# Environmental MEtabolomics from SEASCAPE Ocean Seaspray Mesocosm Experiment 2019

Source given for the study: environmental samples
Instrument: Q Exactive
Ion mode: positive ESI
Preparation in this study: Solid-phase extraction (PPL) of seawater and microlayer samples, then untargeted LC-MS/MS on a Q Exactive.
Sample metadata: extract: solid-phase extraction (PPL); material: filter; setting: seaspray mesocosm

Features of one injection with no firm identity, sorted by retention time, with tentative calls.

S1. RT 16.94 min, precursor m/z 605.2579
[149.023] 1.00 C8H5O3+,
[193.049] 0.39 C10H9O4+,
[217.086] 0.25 C13H13O3+,
[341.065] 0.22 C18H13O7+,
[385.091] 0.13 C20H17O8+,
[427.138] 0.12 C23H23O8+,
[255.086] 0.10 C12H15O6+,
[235.096] 0.09 C13H15O4+,
[189.054] 0.08 C11H9O3+,
[261.112] 0.07 C15H17O4+,
[323.149] 0.07 C17H23O6+,
[69.070] 0.06 C5H9+,
[199.075] 0.06 C13H11O2+,
[359.076] 0.06,
[59.049] 0.05 C3H7O+,
[150.027] 0.04,
[383.112] 0.04 C21H19O7+,
[207.065] 0.04 C11H11O4+,
[342.070] 0.03,
[471.164] 0.03,
[401.122] 0.03,
[351.181] 0.03,
[428.142] 0.02,
[194.053] 0.02,
[253.106] 0.02,
[218.089] 0.02
C31H41O12+; most likely C31H40O12 as [M+H]+. No structure assigned. Confidence 0.88.

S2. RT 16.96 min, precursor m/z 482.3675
[57.033] 1.00 C3H5O+,
[59.049] 0.93 C3H7O+,
[115.075] 0.53 C6H11O2+,
[157.122] 0.53 C9H17O2+,
[99.080] 0.46 C6H11O+,
[117.091] 0.34 C6H13O2+,
[81.070] 0.22 C6H9+,
[275.110] 0.18,
[101.096] 0.12 C6H13O+,
[97.064] 0.10 C6H9O+,
[75.043] 0.06 C3H7O2+,
[175.131] 0.04 C9H19O3+,
[69.069] 0.04,
[159.137] 0.04,
[158.125] 0.03,
[231.082] 0.03,
[87.043] 0.03,
[168.870] 0.02,
[320.926] 0.02,
[380.411] 0.02
C24H52NO8+; most likely C24H48O8 as [M+NH4]+. No structure assigned. Likely class: Organooxygen compounds. Confidence 0.88.
Candidates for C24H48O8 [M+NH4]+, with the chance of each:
  C=CCOCC(C)OCC(C)OCC(C)OCC(C)OCC(C)OCC(C)OCC(C)O (in silico) (0.22)
  not listed (0.78)

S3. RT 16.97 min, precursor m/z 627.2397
[511.156] 1.00 C25H28NaO10+,
[627.240] 0.65 C31H40NaO12+ precursor,
[512.159] 0.23,
[323.148] 0.08 C17H23O6+,
[149.023] 0.06 C8H5O3+,
[193.049] 0.06 C10H9O4+,
[305.099] 0.05 C14H18NaO6+,
[351.180] 0.04 C19H27O6+,
[217.086] 0.03,
[257.078] 0.03,
[277.068] 0.03,
[255.085] 0.03,
[403.173] 0.03,
[373.161] 0.03,
[207.065] 0.02,
[345.133] 0.02,
[539.186] 0.02
C31H40NaO12+; most likely C31H40O12 as [M+Na]+. No structure assigned. Likely class: Benzene and substituted derivatives. Confidence 0.77.

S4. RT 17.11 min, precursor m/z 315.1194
[315.120] 1.00 C16H20NaO5+ precursor,
[153.054] 0.10 C8H9O3+,
[259.058] 0.06 C12H12NaO5+ (C4H8 lost),
[109.101] 0.05 C8H13+,
[297.184] 0.04,
[187.111] 0.04 C13H15O+,
[233.155] 0.04,
[269.190] 0.04,
[95.085] 0.04 C7H11+,
[163.075] 0.04 C10H11O2+,
[173.132] 0.04 C13H17+,
[107.085] 0.03 C8H11+,
[151.112] 0.03 C10H15O+,
[147.079] 0.03 C10H11O+,
[135.080] 0.03 C9H11O+,
[269.154] 0.02,
[255.209] 0.02,
[75.958] 0.02,
[195.065] 0.02 C10H11O4+,
[171.080] 0.02 C12H11O+,
[135.116] 0.02 C10H15+,
[83.065] 0.02,
[203.106] 0.02 C13H15O2+,
[171.137] 0.02,
[97.041] 0.02,
[121.100] 0.02 C9H13+,
[55.075] 0.02
Ion formula probably C16H20NaO5+. This scan alone may not settle the call. Confidence 0.79.

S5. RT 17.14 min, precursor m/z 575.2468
[225.073] 1.00 C9H14NaO5+,
[575.242] 0.68 C28H40NaO11+ precursor,
[323.146] 0.52 C15H24NaO6+,
[373.162] 0.38 C19H26NaO6+,
[149.023] 0.26 C8H5O3+,
[489.177] 0.26,
[391.171] 0.18 C19H28NaO7+,
[237.073] 0.09 C10H14NaO5+,
[383.111] 0.08,
[207.063] 0.07 C9H12NaO4+,
[207.027] 0.06,
[377.178] 0.05 C15H30NaO9+,
[138.999] 0.05 C4H4NaO4+,
[391.133] 0.04,
[217.085] 0.04,
[240.907] 0.04,
[548.022] 0.03,
[399.170] 0.03,
[398.189] 0.03,
[125.154] 0.03,
[139.072] 0.03,
[353.867] 0.03,
[144.123] 0.03,
[345.837] 0.03,
[344.887] 0.03,
[352.097] 0.03,
[64.905] 0.03,
[147.034] 0.03,
[78.963] 0.03,
[53.917] 0.02
Ion formula probably C28H40NaO11+. Confidence 0.53.

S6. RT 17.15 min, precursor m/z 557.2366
[149.023] 1.00 C8H5O3+,
[217.085] 0.41 C13H13O3+,
[193.049] 0.29 C10H9O4+,
[341.065] 0.29 C18H13O7+,
[253.106] 0.26 C13H17O5+,
[199.075] 0.17 C13H11O2+,
[385.091] 0.13 C20H17O8+,
[261.112] 0.13 C15H17O4+,
[279.122] 0.09 C15H19O5+,
[69.070] 0.08 C5H9+,
[150.026] 0.03,
[255.086] 0.03,
[218.089] 0.03,
[167.034] 0.03,
[342.069] 0.03,
[359.075] 0.02,
[194.052] 0.02
Ion formula probably C30H37O10+. Confidence 0.57.

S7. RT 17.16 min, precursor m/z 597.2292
[597.229] 1.00 C30H38NaO11+ precursor,
[511.157] 0.31 C25H28NaO10+ (C5H10O lost),
[512.156] 0.04,
[539.183] 0.04,
[177.789] 0.02,
[244.210] 0.02,
[178.004] 0.01,
[219.116] 0.01 C17H15+,
[475.229] 0.01,
[134.094] 0.01,
[257.078] 0.01 C13H14NaO4+,
[332.321] 0.01,
[154.913] 0.01,
[51.076] 0.01,
[283.076] 0.01,
[58.013] 0.01,
[58.890] 0.01,
[55.971] 0.01
Ion formula probably C30H38NaO11+. Confidence 0.81.

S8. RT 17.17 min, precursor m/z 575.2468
[225.073] 1.00 C9H14NaO5+,
[575.244] 0.73 C28H40NaO11+ precursor,
[323.146] 0.54 C15H24NaO6+,
[149.023] 0.37 C8H5O3+,
[373.162] 0.35 C19H26NaO6+,
[489.173] 0.34,
[391.174] 0.20 C21H27O7+,
[383.110] 0.10 C19H20NaO7+,
[207.029] 0.08 C10H7O5+,
[139.000] 0.07 C4H4NaO4+,
[217.085] 0.06 C13H13O3+,
[401.122] 0.06,
[237.073] 0.06 C10H14NaO5+,
[287.124] 0.05 C15H20NaO4+,
[253.106] 0.05 C13H17O5+,
[391.134] 0.04,
[481.477] 0.04,
[189.055] 0.03,
[167.033] 0.03,
[279.122] 0.03,
[519.491] 0.03,
[288.971] 0.03,
[118.978] 0.03,
[207.062] 0.03,
[152.025] 0.03,
[466.427] 0.03,
[97.967] 0.03,
[558.227] 0.02,
[149.905] 0.02,
[433.218] 0.02
Ion formula probably C28H40NaO11+. Confidence 0.53.

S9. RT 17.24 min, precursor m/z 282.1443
[236.103] 1.00 C11H14N3O3+ (C2H6O lost),
[208.071] 0.16 C9H10N3O3+ (C4H10O lost),
[190.061] 0.14,
[218.092] 0.05 C11H12N3O2+ (C2H8O2 lost),
[237.106] 0.05,
[282.145] 0.03 C13H20N3O4+ precursor
[M+H]+ of C13H19N3O4; best candidate, uncertain: CCOC(=O)C(=CNc1cc(C)nn1C)C(=O)OCC. Confidence 0.52.
Candidates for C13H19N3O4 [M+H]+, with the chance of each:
  CCOC(=O)C(=CNc1cc(C)nn1C)C(=O)OCC (0.52)
  CCOC(=O)C(=CNc1ccnn1CC)C(=O)OCC (0.06)
  CCOC(=O)Nc1cc(NC(=O)OCC)c(C)nc1C (0.05)
  not listed (0.37)

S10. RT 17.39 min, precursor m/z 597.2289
[597.229] 1.00 C30H38NaO11+ precursor,
[511.156] 0.18 C25H28NaO10+ (C5H10O lost),
[321.169] 0.08 C18H25O5+,
[512.160] 0.05,
[323.148] 0.05 C17H23O6+,
[345.130] 0.04 C17H22NaO6+,
[253.106] 0.04 C13H17O5+,
[277.067] 0.04 C12H14NaO6+,
[217.085] 0.03 C13H13O3+,
[149.023] 0.02 C8H5O3+,
[255.085] 0.02 C12H15O6+,
[322.173] 0.01,
[193.050] 0.01 C10H9O4+,
[509.178] 0.01,
[324.151] 0.01,
[167.033] 0.01 C8H7O4+,
[513.167] 0.01,
[69.069] 0.01 C5H9+,
[278.071] 0.01
C30H38NaO11+; most likely C30H38O11 as [M+Na]+. No structure assigned. This ion alone may not settle the call. Confidence 0.81.

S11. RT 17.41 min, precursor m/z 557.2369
[149.023] 1.00 C8H5O3+,
[217.086] 0.47 C13H13O3+,
[193.049] 0.34 C10H9O4+,
[341.065] 0.17 C18H13O7+,
[199.075] 0.14 C13H11O2+,
[255.086] 0.13 C12H15O6+,
[69.070] 0.10 C5H9+,
[189.054] 0.07 C11H9O3+,
[150.026] 0.06,
[385.091] 0.05 C20H17O8+,
[261.112] 0.05 C15H17O4+,
[253.107] 0.05 C13H17O5+,
[427.138] 0.04 C23H23O8+,
[218.089] 0.04,
[383.112] 0.04,
[235.096] 0.04,
[133.028] 0.03,
[207.065] 0.03,
[401.122] 0.03,
[359.075] 0.03,
[342.069] 0.03,
[194.053] 0.02,
[167.034] 0.02
Ion formula probably C30H37O10+. Confidence 0.57.

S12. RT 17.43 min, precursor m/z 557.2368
[149.023] 1.00 C8H5O3+,
[217.085] 0.32 C13H13O3+,
[189.054] 0.21 C11H9O3+,
[193.049] 0.20 C10H9O4+,
[341.065] 0.11 C18H13O7+,
[207.065] 0.09 C11H11O4+,
[199.075] 0.09 C13H11O2+,
[253.107] 0.08 C13H17O5+,
[255.086] 0.07 C12H15O6+,
[69.070] 0.07 C5H9+,
[383.111] 0.04 C21H19O7+,
[247.096] 0.04 C14H15O4+,
[401.122] 0.04 C21H21O8+,
[235.096] 0.04 C13H15O4+,
[385.090] 0.04,
[355.080] 0.03,
[261.112] 0.03,
[427.139] 0.02,
[167.034] 0.02,
[133.028] 0.02,
[373.092] 0.02
Ion formula probably C30H37O10+. Confidence 0.65.

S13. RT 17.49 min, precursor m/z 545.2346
[545.235] 1.00 C27H38NaO10+ precursor,
[459.162] 0.44 C22H28NaO9+ (C5H10O lost),
[321.169] 0.29 C18H25O5+,
[253.107] 0.13 C13H17O5+,
[361.162] 0.12 C18H26NaO6+,
[460.165] 0.08,
[225.073] 0.07 C9H14NaO5+,
[149.023] 0.05 C8H5O3+,
[217.085] 0.05 C13H13O3+,
[167.034] 0.04 C8H7O4+,
[373.089] 0.04 C17H18NaO8+,
[322.172] 0.03,
[362.163] 0.02,
[69.070] 0.02 C5H9+,
[235.096] 0.02 C13H15O4+,
[139.000] 0.01,
[259.168] 0.01
C27H38NaO10+; most likely C27H38O10 as [M+Na]+. No structure assigned. Confidence 0.88.

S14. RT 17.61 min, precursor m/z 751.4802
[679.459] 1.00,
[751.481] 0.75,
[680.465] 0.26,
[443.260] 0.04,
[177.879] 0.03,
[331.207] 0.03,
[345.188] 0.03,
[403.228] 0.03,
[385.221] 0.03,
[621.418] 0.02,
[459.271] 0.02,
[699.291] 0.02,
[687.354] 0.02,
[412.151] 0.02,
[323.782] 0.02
C36H72NaO14+; most likely C36H72O14 as [M+Na]+. No structure assigned. Likely class: Organooxygen compounds. This ion alone may not settle the call. Confidence 0.88.

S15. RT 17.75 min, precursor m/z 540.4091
[149.023] 1.00 C8H5O3+,
[189.054] 0.19 C11H9O3+,
[217.085] 0.17 C13H13O3+,
[383.112] 0.16,
[401.119] 0.11,
[203.069] 0.10 C12H11O3+,
[249.074] 0.09,
[157.121] 0.08 C9H17O2+,
[57.033] 0.07 C3H5O+,
[115.074] 0.07 C6H11O2+,
[69.069] 0.07 C5H9+,
[193.048] 0.06 C10H9O4+,
[235.095] 0.06 C13H15O4+,
[289.142] 0.05,
[374.188] 0.04,
[167.034] 0.04 C8H7O4+,
[60.058] 0.04,
[84.997] 0.04,
[267.084] 0.04,
[146.956] 0.03,
[97.954] 0.03,
[152.907] 0.03,
[106.040] 0.03
C27H58NO9+; most likely C27H54O9 as [M+NH4]+. No structure assigned. Likely class: Organooxygen compounds. This scan alone may not settle the call. Confidence 0.84.
Candidates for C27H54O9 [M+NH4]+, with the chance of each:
  C=CCOCC(C)OCC(C)OCC(C)OCC(C)OCC(C)OCC(C)OCC(C)OCC(C)O (in silico) (0.16)
  not listed (0.84)

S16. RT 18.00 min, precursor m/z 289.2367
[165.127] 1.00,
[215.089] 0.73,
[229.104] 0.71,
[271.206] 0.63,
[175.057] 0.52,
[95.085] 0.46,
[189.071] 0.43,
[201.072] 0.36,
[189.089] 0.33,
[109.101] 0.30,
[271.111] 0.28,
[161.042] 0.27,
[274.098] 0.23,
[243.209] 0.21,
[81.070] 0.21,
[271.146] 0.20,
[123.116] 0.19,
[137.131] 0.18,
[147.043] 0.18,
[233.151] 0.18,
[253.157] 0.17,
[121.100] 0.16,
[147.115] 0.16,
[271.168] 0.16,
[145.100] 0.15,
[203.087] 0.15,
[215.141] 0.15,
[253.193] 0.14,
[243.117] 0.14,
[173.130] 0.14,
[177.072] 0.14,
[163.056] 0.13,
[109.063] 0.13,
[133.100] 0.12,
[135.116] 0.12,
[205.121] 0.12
Ion formula probably C16H33O4+. The call may need more than this one scan.
